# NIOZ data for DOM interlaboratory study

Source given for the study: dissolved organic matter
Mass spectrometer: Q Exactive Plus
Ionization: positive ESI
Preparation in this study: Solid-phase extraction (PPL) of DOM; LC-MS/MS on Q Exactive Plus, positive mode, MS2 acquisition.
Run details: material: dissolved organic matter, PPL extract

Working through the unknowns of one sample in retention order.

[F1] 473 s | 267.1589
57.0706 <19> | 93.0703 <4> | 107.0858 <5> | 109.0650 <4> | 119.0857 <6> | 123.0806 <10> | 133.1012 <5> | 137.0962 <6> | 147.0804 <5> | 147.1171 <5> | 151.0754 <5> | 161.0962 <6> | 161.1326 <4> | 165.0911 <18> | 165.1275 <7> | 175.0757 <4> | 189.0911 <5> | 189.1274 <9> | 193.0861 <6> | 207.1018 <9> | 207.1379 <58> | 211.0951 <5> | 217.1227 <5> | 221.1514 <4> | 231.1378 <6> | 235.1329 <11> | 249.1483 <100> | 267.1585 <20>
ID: Likely formula C15H22O4 ([M+H]+, ion C15H23O4+).

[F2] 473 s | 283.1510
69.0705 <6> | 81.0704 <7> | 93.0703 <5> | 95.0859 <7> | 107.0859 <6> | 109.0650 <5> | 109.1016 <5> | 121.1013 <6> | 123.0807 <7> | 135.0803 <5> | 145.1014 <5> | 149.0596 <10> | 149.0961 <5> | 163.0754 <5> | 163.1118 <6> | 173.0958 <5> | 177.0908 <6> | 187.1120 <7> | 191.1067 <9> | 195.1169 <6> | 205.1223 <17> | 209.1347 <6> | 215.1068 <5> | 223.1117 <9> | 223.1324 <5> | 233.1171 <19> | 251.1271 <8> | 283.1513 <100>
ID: Best ion formula, uncertain: C13H24NaO5+. Another ion of the same compound would help confirm this.

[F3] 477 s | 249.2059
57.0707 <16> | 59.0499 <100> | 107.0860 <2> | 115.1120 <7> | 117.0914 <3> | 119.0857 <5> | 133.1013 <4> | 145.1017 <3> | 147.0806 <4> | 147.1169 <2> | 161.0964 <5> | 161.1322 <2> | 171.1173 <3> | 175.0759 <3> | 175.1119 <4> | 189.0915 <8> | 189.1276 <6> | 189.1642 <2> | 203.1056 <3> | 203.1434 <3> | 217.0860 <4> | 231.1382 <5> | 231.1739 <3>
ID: Likely formula C13H28O4 ([M+H]+, ion C13H29O4+). Likely class: Organooxygen compounds. This scan alone may not settle the call.
Structure candidates for C13H28O4 [M+H]+, most likely first: Tri(propylene glycol) butyl ether, CCCCOCC(C)OCC(C)OCC(C)O, p=0.10 | 2-[2-(2-butoxypropoxy)propoxy]propan-1-ol, CCCCOC(C)COC(C)COC(C)CO, p=0.03 | 3-[3-(3-butoxypropoxy)propoxy]propan-1-ol, CCCCOCCCOCCCOCCCO, p=0.03 | other, p=0.84

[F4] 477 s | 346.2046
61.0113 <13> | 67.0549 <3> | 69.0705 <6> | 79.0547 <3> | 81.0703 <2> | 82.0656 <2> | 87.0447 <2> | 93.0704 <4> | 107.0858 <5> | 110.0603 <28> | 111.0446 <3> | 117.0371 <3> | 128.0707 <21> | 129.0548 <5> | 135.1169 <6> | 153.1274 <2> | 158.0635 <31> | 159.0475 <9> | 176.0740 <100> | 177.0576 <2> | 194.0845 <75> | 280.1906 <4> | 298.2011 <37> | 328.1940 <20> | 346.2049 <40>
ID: Best ion formula, uncertain: C17H32NO4S+.

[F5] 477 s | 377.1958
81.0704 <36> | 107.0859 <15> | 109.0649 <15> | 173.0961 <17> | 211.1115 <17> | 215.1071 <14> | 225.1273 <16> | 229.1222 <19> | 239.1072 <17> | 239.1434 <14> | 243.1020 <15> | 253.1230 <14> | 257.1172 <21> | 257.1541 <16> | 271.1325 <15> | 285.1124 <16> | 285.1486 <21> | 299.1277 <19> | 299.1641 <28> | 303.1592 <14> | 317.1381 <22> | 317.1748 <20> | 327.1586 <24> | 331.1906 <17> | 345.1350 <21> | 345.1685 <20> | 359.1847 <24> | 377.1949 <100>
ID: Likely formula C21H28O6 ([M+H]+, ion C21H29O6+).

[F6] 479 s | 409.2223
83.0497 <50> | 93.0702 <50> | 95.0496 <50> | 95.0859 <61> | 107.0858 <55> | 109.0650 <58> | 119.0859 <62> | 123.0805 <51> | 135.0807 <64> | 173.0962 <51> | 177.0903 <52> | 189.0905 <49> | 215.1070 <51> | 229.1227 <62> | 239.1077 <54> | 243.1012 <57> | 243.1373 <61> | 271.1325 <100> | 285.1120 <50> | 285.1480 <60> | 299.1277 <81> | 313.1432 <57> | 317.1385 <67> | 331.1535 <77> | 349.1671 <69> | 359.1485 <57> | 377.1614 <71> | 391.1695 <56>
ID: Best ion formula, uncertain: C22H33O7+.

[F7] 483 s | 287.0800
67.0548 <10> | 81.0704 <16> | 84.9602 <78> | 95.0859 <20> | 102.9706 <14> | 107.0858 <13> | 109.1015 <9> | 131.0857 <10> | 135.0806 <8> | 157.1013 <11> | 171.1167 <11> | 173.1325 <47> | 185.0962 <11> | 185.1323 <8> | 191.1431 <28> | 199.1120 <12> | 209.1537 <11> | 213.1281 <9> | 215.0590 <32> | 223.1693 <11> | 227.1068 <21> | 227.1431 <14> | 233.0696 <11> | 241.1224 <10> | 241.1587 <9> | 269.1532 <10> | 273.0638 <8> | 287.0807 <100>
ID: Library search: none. No formula scored well. By mass alone: 135.0806 C9H11O+, 131.0857 C10H11+, 109.1015 C8H13+, 107.0858 C8H11+, 95.0859 C7H11+, 81.0704 C6H9+, 67.0548 C5H7+.

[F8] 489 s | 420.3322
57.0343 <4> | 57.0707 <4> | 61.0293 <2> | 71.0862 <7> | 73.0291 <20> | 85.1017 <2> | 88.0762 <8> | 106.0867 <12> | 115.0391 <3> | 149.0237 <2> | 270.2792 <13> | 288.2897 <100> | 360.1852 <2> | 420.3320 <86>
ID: Assigned ions: 288.2897 C17H38NO2+, 270.2792 C17H36NO+, 73.0291 C3H5O2+. Best ion formula, uncertain: C22H46NO6+.

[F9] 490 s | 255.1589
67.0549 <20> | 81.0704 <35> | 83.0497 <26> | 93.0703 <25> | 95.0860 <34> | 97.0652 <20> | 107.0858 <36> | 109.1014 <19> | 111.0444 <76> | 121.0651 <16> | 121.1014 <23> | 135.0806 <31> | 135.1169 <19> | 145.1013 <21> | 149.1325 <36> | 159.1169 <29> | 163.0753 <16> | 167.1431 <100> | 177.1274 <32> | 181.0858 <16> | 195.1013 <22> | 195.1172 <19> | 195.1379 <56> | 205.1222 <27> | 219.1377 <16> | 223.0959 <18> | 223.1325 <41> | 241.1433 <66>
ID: Main product ions: 241.1433 C13H21O4+, 167.1431 C11H19O+, 111.0444 C6H7O2+. Likely formula C14H22O4 ([M+H]+, ion C14H23O4+).

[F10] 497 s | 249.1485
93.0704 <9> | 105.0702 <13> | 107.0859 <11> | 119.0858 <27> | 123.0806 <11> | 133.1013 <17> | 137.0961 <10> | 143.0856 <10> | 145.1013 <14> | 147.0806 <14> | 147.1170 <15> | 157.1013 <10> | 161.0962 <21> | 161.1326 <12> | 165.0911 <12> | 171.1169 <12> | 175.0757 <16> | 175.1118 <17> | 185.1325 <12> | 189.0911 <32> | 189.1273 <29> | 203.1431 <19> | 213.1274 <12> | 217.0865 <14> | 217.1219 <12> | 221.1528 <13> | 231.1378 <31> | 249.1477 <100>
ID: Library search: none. No formula scored well. Precursor loses H2O to 231.1378, CH4O to 217.1219, CH2O2 to 203.1431, C2H4O2 to 189.1273. By mass alone: 161.1326 C12H17+, 161.0962 C11H13O+, 147.1170 C11H15+, 147.0806 C10H11O+, 145.1013 C11H13+, 133.1013 C10H13+, 119.0858 C9H11+, 105.0702 C8H9+.

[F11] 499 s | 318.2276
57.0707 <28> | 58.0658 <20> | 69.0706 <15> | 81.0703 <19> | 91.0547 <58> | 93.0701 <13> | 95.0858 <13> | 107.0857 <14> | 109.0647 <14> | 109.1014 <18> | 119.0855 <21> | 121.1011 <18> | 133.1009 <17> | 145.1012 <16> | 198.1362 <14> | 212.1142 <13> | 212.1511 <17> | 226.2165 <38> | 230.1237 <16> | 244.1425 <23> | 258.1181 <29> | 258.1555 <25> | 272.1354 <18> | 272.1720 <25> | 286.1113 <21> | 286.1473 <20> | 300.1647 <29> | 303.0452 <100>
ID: Peaks explained: 226.2165 C14H28NO+, 119.0855 C9H11+, 109.1014 C8H13+, 91.0547 C7H7+, 81.0703 C6H9+, 57.0707 C4H9+. Best ion formula, uncertain: C16H32NO5+.

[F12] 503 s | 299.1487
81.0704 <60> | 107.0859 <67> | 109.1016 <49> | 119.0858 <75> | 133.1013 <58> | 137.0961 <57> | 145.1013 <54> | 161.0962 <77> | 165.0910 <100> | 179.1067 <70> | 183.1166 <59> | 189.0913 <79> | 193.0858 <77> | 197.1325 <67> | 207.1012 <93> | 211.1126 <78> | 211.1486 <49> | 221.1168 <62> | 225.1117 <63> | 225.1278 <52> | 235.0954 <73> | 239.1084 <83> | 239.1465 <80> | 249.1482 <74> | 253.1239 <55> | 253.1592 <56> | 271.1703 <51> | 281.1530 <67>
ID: Fragment formulas: 193.0858 C11H13O3+, 189.0913 C12H13O2+, 165.0910 C10H13O2+. Best ion formula, uncertain: C15H23O6+.

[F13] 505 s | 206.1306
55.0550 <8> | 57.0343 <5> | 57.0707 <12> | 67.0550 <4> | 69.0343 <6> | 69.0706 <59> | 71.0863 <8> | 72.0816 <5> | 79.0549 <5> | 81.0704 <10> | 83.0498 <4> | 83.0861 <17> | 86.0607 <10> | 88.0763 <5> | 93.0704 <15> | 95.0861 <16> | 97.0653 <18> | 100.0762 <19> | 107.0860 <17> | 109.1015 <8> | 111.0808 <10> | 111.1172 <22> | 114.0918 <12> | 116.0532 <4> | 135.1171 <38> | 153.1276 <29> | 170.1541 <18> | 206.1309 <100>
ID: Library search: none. No formula scored well. Precursor loses HCl to 170.1541. By mass alone: 170.1541 C10H20NO+, 153.1276 C10H17O+, 135.1171 C10H15+, 111.1172 C8H15+, 107.0860 C8H11+, 100.0762 C5H10NO+, 97.0653 C6H9O+, 83.0861 C6H11+.

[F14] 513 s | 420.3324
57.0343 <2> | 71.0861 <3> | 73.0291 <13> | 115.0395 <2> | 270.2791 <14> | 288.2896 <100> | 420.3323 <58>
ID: Fragment formulas: 288.2896 C17H38NO2+, 270.2791 C17H36NO+, 73.0291 C3H5O2+. Best ion formula, uncertain: C22H46NO6+.

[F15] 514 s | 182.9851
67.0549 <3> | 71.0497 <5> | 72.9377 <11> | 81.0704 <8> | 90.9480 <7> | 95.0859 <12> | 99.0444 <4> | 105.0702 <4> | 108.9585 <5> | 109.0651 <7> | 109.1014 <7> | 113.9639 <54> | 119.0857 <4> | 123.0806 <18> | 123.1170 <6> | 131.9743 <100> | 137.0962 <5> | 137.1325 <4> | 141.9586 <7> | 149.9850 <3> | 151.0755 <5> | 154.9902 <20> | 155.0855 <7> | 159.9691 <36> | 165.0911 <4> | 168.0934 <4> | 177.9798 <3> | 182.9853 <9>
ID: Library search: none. No formula scored well. Precursor loses CO to 154.9902.

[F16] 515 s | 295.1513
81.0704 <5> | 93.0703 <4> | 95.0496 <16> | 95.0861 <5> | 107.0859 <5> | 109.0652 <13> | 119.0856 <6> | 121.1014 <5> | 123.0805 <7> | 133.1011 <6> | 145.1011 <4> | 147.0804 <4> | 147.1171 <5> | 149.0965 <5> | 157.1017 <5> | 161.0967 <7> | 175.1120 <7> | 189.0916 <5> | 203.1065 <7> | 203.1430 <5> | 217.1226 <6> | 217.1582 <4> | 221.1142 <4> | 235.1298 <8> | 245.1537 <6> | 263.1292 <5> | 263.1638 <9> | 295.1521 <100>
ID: Likely formula C14H24O5 ([M+Na]+, ion C14H24NaO5+). Another ion of the same compound would help confirm this.

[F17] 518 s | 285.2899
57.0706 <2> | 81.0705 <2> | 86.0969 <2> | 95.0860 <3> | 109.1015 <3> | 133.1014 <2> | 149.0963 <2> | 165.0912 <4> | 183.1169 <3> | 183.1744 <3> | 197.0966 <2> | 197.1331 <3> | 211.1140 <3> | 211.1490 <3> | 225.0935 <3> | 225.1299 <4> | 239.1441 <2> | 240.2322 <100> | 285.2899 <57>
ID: Likely N-[3-(Dimethylamino)propyl]dodecanamide, CCCCCCCCCCCC(=O)NCCCN(C)C or a close isomer (C17H36N2O, [M+H]+).
Structure candidates for C17H36N2O [M+H]+, most likely first: N-[3-(Dimethylamino)propyl]dodecanamide, CCCCCCCCCCCC(=O)NCCCN(C)C, p=0.73 | other, p=0.27

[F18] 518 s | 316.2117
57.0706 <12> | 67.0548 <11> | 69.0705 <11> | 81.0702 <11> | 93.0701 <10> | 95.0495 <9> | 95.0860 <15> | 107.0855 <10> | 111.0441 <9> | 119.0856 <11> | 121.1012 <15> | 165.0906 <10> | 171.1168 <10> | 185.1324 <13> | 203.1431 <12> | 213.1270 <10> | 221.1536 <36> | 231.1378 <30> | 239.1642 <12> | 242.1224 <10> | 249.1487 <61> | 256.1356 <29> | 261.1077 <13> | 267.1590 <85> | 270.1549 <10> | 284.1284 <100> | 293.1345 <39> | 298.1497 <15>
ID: Likely formula C16H26O5 ([M+NH4]+, ion C16H30NO5+).

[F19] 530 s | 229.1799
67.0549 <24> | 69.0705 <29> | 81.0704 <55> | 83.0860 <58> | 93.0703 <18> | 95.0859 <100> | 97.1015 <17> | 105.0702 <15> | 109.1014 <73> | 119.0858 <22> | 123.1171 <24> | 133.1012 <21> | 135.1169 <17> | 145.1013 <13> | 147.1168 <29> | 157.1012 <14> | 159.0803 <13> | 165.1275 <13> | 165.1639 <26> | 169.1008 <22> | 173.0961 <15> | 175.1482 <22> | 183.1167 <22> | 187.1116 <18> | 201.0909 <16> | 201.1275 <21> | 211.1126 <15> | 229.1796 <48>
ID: Likely formula C13H24O3 ([M+H]+, ion C13H25O3+).
Structure candidates for C13H24O3 [M+H]+, most likely first: 12-keto tridecanoic acid, CC(=O)CCCCCCCCCCC(=O)O, p=0.15 | other, p=0.85
